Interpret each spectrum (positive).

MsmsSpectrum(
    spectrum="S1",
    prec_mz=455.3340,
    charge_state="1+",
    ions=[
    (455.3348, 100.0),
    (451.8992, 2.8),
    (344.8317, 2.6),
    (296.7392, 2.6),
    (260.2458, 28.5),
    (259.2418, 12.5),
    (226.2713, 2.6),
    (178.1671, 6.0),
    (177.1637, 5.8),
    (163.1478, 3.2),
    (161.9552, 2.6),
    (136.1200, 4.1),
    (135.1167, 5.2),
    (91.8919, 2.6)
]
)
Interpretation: Tentative composition C24H48NaO6+. This ion alone may not settle the call. It comes off at 10.1 min.

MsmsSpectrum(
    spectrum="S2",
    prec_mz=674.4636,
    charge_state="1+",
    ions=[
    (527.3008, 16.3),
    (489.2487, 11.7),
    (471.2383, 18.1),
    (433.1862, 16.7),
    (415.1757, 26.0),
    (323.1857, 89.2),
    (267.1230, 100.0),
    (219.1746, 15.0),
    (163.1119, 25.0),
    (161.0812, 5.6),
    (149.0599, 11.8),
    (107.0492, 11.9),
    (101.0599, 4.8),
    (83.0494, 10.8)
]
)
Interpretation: [M+NH4]+ of C39H60O8, probably CC(C)(C)c1cc(CCC(=O)OCC(CO)(CO)COC(=O)CCc2cc(C(C)(C)C)c(O)c(C(C)(C)C)c2)cc(C(C)(C)C)c1O. Likely class: Benzene and substituted derivatives. (p = 0.77). It comes off at 10.1 min.
Possible structures for C39H60O8 [M+NH4]+ (probability): CC(C)(C)c1cc(CCC(=O)OCC(CO)(CO)COC(=O)CCc2cc(C(C)(C)C)c(O)c(C(C)(C)C)c2)cc(C(C)(C)C)c1O: 0.77 | not listed: 0.23

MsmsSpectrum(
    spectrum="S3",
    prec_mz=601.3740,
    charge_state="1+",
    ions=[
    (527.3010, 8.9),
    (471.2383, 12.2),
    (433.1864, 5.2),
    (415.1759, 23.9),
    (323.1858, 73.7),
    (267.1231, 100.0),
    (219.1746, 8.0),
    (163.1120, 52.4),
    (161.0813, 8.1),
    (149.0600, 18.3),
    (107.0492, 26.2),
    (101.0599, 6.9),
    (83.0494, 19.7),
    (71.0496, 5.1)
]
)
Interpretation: Tentative composition C35H53O8+. (p = 0.63). It comes off at 10.1 min.
Possible structures for C35H52O8 [M+H]+ (probability): CC(C)(C)c1cc(CCC(=O)OCC(CO)(CO)COC(=O)CCc2cc(C(C)(C)C)c(O)c(C(C)(C)C)c2)ccc1O (in silico): 0.16 | not listed: 0.84

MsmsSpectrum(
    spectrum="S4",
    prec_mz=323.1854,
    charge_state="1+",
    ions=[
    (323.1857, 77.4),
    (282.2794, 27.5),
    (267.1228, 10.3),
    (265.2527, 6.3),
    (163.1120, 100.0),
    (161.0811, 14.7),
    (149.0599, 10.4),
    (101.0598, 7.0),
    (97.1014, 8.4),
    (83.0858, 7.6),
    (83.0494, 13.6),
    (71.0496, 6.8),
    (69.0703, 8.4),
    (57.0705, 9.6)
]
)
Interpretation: Neutral losses: C4H8 to 267.1228. Tentative composition C18H27O5+. This spectrum alone may not be enough to confirm it. (p = 0.61). It comes off at 10.1 min.

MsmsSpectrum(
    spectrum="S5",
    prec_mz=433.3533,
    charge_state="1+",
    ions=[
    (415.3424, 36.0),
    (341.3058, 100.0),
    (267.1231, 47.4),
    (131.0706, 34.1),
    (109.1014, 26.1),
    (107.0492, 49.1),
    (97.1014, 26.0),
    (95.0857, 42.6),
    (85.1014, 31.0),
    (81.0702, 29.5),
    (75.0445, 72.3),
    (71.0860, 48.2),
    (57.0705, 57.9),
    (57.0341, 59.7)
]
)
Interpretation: Neutral losses: H2O to 415.3424. [M+H]+ of C24H48O6; a weak lead is 3-(2,3-Dihydroxypropoxy)-2-hydroxypropyl stearate, CCCCCCCCCCCCCCCCCC(=O)OCC(O)COCC(O)CO or something close to it. Likely class: Glycerolipids. (p = 0.58). It comes off at 10.2 min.
Possible structures for C24H48O6 [M+H]+ (probability): 3-(2,3-Dihydroxypropoxy)-2-hydroxypropyl stearate, CCCCCCCCCCCCCCCCCC(=O)OCC(O)COCC(O)CO: 0.58 | [2-(2,3-dihydroxypropoxy)-3-hydroxypropyl] octadecanoate, CCCCCCCCCCCCCCCCCC(=O)OCC(CO)OCC(O)CO: 0.07 | CCCCCCCCCCCCCCCCCC(=O)OC(CO)COCC(O)CO: 0.06 | CC(C)CCCCCCCCCCCCCCC(=O)OCC(O)COCC(O)CO: 0.03 | not listed: 0.26

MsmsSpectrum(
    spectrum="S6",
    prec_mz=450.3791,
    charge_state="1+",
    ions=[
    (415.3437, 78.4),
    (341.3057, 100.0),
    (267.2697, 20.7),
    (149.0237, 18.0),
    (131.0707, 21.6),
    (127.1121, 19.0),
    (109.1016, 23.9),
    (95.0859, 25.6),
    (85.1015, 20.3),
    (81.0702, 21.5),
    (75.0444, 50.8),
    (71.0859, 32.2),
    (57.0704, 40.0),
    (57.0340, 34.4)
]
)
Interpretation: [M+NH4]+ of C24H48O6; a weak lead is 3-(2,3-Dihydroxypropoxy)-2-hydroxypropyl stearate, CCCCCCCCCCCCCCCCCC(=O)OCC(O)COCC(O)CO or something close to it. Likely class: Glycerolipids. (p = 0.54). It comes off at 10.2 min.
Possible structures for C24H48O6 [M+NH4]+ (probability): 3-(2,3-Dihydroxypropoxy)-2-hydroxypropyl stearate, CCCCCCCCCCCCCCCCCC(=O)OCC(O)COCC(O)CO: 0.54 | CCCCCCCCCCCCCCCCCC(=O)OC(CO)COCC(O)CO: 0.09 | CC(C)CCCCCCCCCCCCCCC(=O)OCC(O)COCC(O)CO: 0.05 | [2-(2,3-dihydroxypropoxy)-3-hydroxypropyl] octadecanoate, CCCCCCCCCCCCCCCCCC(=O)OCC(CO)OCC(O)CO: 0.03 | not listed: 0.29

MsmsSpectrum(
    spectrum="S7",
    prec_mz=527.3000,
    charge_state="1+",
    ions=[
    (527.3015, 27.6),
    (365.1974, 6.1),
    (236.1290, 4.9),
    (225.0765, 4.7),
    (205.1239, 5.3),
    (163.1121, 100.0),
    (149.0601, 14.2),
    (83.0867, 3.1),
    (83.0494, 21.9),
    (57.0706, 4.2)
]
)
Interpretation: Tentative composition C31H43O7+. This ion alone may not settle the call. (p = 0.52). It comes off at 10.2 min.

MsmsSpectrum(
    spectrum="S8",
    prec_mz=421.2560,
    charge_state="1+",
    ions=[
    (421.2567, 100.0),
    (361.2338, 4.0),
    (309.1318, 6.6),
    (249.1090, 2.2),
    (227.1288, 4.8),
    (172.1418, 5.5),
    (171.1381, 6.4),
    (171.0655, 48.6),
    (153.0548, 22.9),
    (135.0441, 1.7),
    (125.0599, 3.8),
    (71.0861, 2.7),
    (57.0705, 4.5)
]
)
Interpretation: C22H38NaO6+; most likely C22H38O6 as [M+Na]+. No structure assigned. (p = 0.76). It comes off at 10.2 min.

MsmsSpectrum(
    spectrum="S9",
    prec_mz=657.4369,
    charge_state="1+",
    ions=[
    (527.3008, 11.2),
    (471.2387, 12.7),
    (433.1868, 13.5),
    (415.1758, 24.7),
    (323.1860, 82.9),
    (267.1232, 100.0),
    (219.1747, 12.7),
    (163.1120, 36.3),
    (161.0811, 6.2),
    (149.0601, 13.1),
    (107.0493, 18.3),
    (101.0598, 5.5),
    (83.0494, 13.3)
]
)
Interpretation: Tentatively CC(C)(C)c1cc(CCC(=O)OCC(CO)(CO)COC(=O)CCc2cc(C(C)(C)C)c(O)c(C(C)(C)C)c2)cc(C(C)(C)C)c1O (C39H60O8, [M+H]+). Likely class: Benzene and substituted derivatives. (p = 0.62). It comes off at 10.2 min.
Possible structures for C39H60O8 [M+H]+ (probability): CC(C)(C)c1cc(CCC(=O)OCC(CO)(CO)COC(=O)CCc2cc(C(C)(C)C)c(O)c(C(C)(C)C)c2)cc(C(C)(C)C)c1O: 0.62 | CC(C)(C)c1cc(CCC(=O)OCC(C)(COC(=O)CCc2cc(C(C)(C)C)c(O)c(C(C)(C)C)c2)C(O)O)cc(C(C)(C)C)c1O: 0.07 | not listed: 0.31

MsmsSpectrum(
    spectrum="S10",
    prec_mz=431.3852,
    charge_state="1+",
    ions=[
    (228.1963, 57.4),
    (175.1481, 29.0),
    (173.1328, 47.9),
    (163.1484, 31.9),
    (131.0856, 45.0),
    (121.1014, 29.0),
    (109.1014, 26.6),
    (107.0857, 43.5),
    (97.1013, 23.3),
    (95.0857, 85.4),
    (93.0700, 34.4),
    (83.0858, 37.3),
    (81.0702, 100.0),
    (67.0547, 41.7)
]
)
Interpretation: Fragments with one fitting formula: 173.1328 C13H17+, 95.0857 C7H11+, 81.0702 C6H9+. Ranked ion formulas (unconfirmed): C24H51N2O4+ (score 0.69, explains 100%). It comes off at 10.2 min.

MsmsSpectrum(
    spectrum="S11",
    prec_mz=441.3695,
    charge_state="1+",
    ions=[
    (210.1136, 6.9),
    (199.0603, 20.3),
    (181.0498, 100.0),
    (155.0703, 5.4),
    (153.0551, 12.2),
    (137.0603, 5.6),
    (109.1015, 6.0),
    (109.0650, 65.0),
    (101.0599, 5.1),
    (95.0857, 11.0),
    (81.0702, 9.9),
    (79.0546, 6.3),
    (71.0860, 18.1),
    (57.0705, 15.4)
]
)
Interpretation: Fragments with one fitting formula: 109.0650 C7H9O+, 71.0860 C5H11+, 57.0705 C4H9+. It comes off at 10.3 min.

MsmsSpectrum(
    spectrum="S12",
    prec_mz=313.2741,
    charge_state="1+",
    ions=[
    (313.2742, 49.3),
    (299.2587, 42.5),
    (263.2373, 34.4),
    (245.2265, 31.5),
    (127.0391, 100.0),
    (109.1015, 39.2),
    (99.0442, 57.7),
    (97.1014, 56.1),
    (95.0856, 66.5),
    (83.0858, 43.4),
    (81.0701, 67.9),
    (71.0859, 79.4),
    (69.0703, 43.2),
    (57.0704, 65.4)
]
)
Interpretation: Composition C19H37O3+; not identified further. (p = 0.99). It comes off at 10.3 min.

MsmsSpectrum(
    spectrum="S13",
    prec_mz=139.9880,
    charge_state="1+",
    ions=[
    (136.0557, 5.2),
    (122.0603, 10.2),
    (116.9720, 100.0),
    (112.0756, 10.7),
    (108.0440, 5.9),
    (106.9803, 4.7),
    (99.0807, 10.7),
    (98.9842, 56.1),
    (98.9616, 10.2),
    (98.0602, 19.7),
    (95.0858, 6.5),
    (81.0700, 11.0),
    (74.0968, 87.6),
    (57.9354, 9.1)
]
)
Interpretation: Likely inorganic or metal-containing ion. (p = 0.80). It comes off at 10.3 min.

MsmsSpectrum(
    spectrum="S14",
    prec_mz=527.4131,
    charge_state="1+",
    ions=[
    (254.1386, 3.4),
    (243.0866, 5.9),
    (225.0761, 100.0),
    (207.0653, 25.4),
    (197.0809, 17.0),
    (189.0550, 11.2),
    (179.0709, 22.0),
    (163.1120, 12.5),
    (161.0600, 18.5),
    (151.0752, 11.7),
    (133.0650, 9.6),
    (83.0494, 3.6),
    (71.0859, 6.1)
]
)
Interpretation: Fragments with one fitting formula: 163.1120 C11H15O+, 71.0859 C5H11+. It comes off at 10.3 min.

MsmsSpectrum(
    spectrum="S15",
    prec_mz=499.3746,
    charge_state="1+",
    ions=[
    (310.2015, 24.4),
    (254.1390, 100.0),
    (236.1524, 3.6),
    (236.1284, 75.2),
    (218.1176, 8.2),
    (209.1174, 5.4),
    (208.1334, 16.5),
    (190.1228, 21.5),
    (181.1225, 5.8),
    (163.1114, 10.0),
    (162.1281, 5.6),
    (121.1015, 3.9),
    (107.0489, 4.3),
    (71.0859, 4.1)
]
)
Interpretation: Tentative composition C27H51N2O6+. (p = 0.61). It comes off at 10.3 min.

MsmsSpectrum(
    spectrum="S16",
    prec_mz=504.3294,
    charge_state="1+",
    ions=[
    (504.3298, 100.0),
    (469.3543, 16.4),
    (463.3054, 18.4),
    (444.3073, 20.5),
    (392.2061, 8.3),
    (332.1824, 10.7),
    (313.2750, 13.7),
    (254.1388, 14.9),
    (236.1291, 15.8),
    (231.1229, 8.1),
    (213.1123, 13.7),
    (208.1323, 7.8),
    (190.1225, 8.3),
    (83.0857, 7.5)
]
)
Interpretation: Neutral losses: C2H4O2 to 444.3073. Fragments with one fitting formula: 83.0857 C6H11+. It comes off at 10.3 min.

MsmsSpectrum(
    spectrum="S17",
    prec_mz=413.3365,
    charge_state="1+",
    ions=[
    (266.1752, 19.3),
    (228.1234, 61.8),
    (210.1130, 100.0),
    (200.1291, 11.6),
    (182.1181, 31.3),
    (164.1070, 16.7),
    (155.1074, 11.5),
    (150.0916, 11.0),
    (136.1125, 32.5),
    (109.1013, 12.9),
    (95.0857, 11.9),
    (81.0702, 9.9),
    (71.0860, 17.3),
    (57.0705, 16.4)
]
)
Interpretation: Tentative composition C23H45N2O4+. (p = 0.78). It comes off at 10.3 min.

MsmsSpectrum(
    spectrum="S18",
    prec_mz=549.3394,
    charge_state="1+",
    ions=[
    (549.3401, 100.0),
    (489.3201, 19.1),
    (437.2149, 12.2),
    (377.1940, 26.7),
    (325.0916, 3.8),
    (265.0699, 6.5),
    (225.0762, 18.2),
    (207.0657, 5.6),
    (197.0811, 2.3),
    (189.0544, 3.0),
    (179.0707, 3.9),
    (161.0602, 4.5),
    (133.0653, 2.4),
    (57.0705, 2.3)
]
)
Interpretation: Fragments with one fitting formula: 57.0705 C4H9+. It comes off at 10.3 min.

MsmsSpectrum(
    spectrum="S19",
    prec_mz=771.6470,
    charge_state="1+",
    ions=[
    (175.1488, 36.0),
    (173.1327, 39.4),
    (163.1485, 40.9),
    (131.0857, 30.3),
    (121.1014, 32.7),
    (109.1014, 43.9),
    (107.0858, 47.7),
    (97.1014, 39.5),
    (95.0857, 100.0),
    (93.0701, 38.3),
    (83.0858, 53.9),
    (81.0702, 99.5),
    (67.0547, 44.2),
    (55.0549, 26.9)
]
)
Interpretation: Fragments with one fitting formula: 95.0857 C7H11+, 83.0858 C6H11+, 81.0702 C6H9+. It comes off at 10.3 min.

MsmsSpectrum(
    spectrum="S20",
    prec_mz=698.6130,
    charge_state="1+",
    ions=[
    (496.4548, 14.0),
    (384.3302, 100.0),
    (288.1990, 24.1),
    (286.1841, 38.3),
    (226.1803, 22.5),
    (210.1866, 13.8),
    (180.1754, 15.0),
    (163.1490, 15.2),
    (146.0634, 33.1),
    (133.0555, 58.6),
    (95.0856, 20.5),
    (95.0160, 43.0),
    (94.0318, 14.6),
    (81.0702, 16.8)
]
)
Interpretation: Fragments with one fitting formula: 163.1490 C12H19+, 95.0856 C7H11+, 81.0702 C6H9+. It comes off at 10.3 min.

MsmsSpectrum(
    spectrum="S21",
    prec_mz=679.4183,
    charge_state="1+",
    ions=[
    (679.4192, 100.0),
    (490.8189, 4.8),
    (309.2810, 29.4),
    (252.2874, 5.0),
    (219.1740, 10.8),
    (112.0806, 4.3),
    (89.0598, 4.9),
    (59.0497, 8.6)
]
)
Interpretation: Tentative composition C39H60NaO8+. This scan alone may not settle the call. It comes off at 10.3 min.

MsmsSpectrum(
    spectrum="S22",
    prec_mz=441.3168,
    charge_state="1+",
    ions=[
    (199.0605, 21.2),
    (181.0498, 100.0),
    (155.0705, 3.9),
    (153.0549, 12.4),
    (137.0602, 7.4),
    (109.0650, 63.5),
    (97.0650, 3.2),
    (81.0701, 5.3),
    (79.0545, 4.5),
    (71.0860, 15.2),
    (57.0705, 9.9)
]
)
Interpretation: Fragments with one fitting formula: 153.0549 C8H9O3+, 109.0650 C7H9O+, 71.0860 C5H11+. It comes off at 10.3 min.

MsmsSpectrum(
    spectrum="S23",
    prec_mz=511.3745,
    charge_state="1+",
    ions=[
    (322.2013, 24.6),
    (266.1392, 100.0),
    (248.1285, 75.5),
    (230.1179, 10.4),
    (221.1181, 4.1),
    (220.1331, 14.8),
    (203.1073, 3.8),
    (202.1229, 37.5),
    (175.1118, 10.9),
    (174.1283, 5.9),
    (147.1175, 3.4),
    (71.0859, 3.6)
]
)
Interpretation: Fragments with one fitting formula: 174.1283 C12H16N+. Ranked ion formulas (unconfirmed): C28H51N2O6+ (score 0.73, explains 87%). It comes off at 10.3 min.

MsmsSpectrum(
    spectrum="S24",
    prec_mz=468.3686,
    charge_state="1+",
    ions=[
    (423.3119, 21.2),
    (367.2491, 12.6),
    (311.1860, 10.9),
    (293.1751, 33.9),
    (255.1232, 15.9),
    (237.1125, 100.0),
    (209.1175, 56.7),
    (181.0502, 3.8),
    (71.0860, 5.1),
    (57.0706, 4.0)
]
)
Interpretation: Neutral losses: C2H7N to 423.3119. Fragments with one fitting formula: 71.0860 C5H11+. Ranked ion formulas (unconfirmed): C27H50NO5+ (score 0.84, explains 80%). It comes off at 10.4 min.

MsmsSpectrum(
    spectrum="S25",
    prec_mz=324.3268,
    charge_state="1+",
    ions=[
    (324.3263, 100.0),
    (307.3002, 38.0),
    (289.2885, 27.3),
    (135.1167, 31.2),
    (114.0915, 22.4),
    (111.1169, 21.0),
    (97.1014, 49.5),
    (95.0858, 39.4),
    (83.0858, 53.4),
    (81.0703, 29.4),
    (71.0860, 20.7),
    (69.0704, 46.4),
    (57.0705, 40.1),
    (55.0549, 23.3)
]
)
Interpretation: Neutral losses: NH3 to 307.3002, H2O + NH3 to 289.2885. Likely the lipid FA 21:1 amide (C21H41NO, [M+H]+). (p = 0.75). It comes off at 10.5 min.

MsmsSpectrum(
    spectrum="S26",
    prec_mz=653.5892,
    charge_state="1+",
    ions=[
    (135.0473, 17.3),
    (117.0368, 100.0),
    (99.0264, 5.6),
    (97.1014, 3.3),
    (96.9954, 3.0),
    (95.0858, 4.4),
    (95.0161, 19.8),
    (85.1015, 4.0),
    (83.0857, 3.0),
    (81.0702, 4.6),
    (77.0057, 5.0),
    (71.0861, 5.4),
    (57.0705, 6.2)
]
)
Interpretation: Fragments with one fitting formula: 71.0861 C5H11+, 57.0705 C4H9+. Ranked ion formulas (unconfirmed): C41H81O3S+ (score 0.14, explains 97%). It comes off at 10.6 min.

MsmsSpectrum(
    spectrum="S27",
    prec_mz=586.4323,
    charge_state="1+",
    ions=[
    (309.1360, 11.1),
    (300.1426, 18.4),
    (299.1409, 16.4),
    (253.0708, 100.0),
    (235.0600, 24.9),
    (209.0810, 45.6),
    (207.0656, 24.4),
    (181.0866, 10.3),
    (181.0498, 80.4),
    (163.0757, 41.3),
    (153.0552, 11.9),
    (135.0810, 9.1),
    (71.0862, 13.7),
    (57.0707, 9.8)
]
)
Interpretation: C32H60NO8+; most likely C32H56O8 as [M+NH4]+. No structure assigned. (p = 0.76). It comes off at 10.6 min.

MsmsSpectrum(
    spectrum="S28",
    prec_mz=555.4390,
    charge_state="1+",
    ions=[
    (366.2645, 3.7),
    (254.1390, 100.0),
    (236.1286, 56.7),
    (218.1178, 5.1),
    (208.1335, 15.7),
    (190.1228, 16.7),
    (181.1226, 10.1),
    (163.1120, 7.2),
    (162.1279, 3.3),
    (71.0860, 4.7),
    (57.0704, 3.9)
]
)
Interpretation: Tentative composition C31H59N2O6+. (p = 0.57). It comes off at 10.7 min.

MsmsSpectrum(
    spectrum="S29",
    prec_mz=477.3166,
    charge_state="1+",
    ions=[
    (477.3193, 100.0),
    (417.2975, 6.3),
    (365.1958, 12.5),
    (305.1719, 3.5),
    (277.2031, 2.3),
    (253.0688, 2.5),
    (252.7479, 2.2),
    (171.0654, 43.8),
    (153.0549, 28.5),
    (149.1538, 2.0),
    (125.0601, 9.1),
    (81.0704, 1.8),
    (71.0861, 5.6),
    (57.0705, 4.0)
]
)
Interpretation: C26H46NaO6+; most likely C26H46O6 as [M+Na]+. No structure assigned. (p = 0.87). It comes off at 10.7 min.
Possible structures for C26H46O6 [M+Na]+ (probability): CCCCC(CC)COC(=O)C1CCC(OC(C)=O)CC1C(=O)OCC(CC)CCCC (in silico): 0.06 | CCCCC(CC)COC(=O)C1CC(OC(C)=O)CC(C(=O)OCC(CC)CCCC)C1 (in silico): 0.04 | not listed: 0.90

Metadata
Species: Mus musculus
MS platform: Q Exactive
Study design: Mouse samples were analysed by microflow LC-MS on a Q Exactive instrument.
Preparation in this study: Microflow LC on a Q Exactive.
Method: microflow LC, Q Exactive
Project: 07192021 samples QE data
